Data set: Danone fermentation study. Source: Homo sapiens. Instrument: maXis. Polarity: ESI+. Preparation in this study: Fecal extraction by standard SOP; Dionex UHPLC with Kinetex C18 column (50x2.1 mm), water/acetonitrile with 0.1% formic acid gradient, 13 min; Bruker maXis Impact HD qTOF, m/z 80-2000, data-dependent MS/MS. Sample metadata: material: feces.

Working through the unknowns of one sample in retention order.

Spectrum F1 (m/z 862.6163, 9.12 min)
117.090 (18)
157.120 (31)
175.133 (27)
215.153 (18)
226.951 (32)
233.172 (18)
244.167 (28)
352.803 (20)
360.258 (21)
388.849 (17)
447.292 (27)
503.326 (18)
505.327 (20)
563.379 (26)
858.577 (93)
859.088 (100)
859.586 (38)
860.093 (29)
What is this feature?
No formula scored well. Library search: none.

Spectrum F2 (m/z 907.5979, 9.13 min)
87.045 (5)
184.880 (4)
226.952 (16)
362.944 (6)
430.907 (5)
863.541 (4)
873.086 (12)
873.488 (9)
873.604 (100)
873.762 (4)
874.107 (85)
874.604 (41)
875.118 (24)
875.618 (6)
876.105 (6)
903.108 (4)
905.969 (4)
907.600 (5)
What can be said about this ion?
Mass differences fit H2S to 873.604. Fragments with one fitting formula: 87.045 C4H7O2+. No formula scored well. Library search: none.

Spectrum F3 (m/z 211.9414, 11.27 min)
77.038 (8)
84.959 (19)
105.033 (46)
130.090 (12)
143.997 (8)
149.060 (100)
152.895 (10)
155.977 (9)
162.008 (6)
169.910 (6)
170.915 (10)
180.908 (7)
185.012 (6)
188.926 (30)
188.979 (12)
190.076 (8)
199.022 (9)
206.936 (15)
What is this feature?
Best ion formula, uncertain: C3H3NO6PS+. A better scan would help confirm this. Much of the strong signal is not assigned to this ion.
